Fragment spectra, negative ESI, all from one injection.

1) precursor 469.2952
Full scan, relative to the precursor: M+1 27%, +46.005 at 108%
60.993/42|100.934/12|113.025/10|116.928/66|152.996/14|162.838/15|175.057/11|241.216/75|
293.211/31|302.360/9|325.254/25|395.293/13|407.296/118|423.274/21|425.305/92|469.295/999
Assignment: Likely formula C29H42O5 ([M-H]-, ion C29H41O5-). Observed at 5.7 min. Collision energy 30.

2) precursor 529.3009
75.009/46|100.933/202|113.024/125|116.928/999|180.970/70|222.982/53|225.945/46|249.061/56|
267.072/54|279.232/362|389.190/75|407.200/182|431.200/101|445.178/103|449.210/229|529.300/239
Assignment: Ion formula C27H45O10-; adduct and structure open. A better scan would help confirm this. Much of the strong signal is not assigned to this ion. The spectrum may be mixed. Observed at 5.7 min. Collision energy 30.

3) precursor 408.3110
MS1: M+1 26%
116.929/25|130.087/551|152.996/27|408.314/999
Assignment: Formula candidates: C24H42NO4-, score 0.90. If right, neutral C24H43NO4, [M-H]-. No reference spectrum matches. Observed at 5.7 min. Collision energy 30.

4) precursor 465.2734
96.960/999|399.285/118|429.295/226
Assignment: Tentative composition C22H42ClN2O6-. This ion alone may not settle the call. The spectrum may be mixed. Observed at 5.7 min. Collision energy 30.

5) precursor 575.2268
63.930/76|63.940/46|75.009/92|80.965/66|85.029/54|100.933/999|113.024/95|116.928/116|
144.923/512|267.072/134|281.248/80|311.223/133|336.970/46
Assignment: Formula: undetermined. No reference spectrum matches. The spectrum may be mixed. Observed at 5.7 min. Collision energy 30.

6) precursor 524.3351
78.959/126 = O3P-|152.996/963 = C3H6O5P-|224.069/118 = C7H15NO5P-|437.266/492 = C21H42O7P- (C4H9NO lost)|464.314/999 = C23H47NO6P- (C2H4O2 lost)
Assignment: Likely formula C24H50NO6P ([M+HCOO]-, ion C25H51NO8P-). Likely class: Glycerophospholipids. The spectrum may be mixed. Observed at 5.8 min. Collision energy 30.

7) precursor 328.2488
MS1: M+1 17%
72.045/46 = C3H6NO-|74.025/999 = C2H4NO2-|116.035/823 = C4H6NO3-|328.249/208 = C18H34NO4- (precursor)
Assignment: Likely 3-hydroxyhexadecanoyl glycine, CCCCCCCCCCCCCC(O)CC(=O)NCC(=O)O or a close isomer (C18H35NO4, [M-H]-). Likely class: Carboxylic acids and derivatives. Observed at 5.9 min. Collision energy 30.
Ranked candidates for C18H35NO4 [M-H]-: 3-hydroxyhexadecanoyl glycine, CCCCCCCCCCCCCC(O)CC(=O)NCC(=O)O, p=85% | something else, p=15%

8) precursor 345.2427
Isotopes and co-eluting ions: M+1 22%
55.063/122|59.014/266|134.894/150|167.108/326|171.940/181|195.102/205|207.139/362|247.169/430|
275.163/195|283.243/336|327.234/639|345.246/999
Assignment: Formula: undetermined. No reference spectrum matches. Observed at 5.9 min. Collision energy 30.

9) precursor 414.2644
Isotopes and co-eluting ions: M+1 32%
60.993/42 = CHO3-|72.045/74 = C3H6NO-|74.025/999 = C2H4NO2-|84.046/115 = C4H6NO-|104.035/349 = C3H6NO3-|135.118/67 = C10H15-|279.234/45|366.239/60|
384.254/688 = C24H34NO3- (CH2O lost)|414.262/226 = C25H36NO4- (precursor)
Assignment: Probably FA 22:6 amide of serine, C25H37NO4, as [M-H]-. Observed at 5.9 min. Collision energy 30.

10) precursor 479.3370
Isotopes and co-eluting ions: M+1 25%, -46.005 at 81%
96.960/263|152.996/54|255.232/66 = C16H31O2-|282.252/83|283.263/315 = C18H35O2-|289.762/48|338.754/42|433.331/999 = C27H45O4- (CH2O2 lost)
Assignment: Tentative composition C28H47O6-. Observed at 5.9 min. Collision energy 30.

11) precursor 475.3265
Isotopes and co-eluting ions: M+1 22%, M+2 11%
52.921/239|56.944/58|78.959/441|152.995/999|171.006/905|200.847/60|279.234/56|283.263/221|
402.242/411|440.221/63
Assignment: Tentative composition C25H47O8-. A better scan would help confirm this. Much of the strong signal is not assigned to this ion. Observed at 6.0 min. Collision energy 30.

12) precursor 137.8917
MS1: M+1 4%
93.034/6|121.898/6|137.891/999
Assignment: Likely inorganic or metal-containing ion. A better scan would help confirm this. Observed at 6.0 min. Collision energy 30.

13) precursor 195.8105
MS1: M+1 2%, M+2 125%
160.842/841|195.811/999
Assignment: Likely inorganic or metal-containing ion. A better scan would help confirm this. Observed at 6.0 min. Collision energy 30.

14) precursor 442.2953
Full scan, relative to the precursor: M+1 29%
107.050/78 = C7H7O-|163.040/61 = C9H7O3-|180.066/999 = C9H10NO3-|181.070/392|291.252/47|398.305/95 = C26H40NO2- (CO2 lost)|399.309/376|442.295/175 = C27H40NO4- (precursor)
Assignment: A weak lead: FA 18:2 amide of tyrosine, C27H41NO4, [M-H]-. Observed at 6.1 min. Collision energy 30.

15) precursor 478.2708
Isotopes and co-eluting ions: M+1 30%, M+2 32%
78.959/52 = CClO2-|114.934/63|152.995/72 = C4H6ClO4-|171.006/84|180.066/327 = C9H10NO3-|398.305/94 = C26H40NO2- (CHClO2 lost)|442.295/999 = C27H40NO4- (HCl lost)
Assignment: A weak lead: FA 18:2 amide of tyrosine, C27H41NO4, [M+Cl]-. Observed at 6.1 min. Collision energy 30.

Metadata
Source: Mus musculus
MS platform: Thermo Orbitrap Exploris 120
Extract: 80% methanol-water
Time: 8 weeks
Treatment: sodium fluoride (gavage)
Material: ileal contents
Strain: C57BL/6J
Dose: 24 mg/kg
Project: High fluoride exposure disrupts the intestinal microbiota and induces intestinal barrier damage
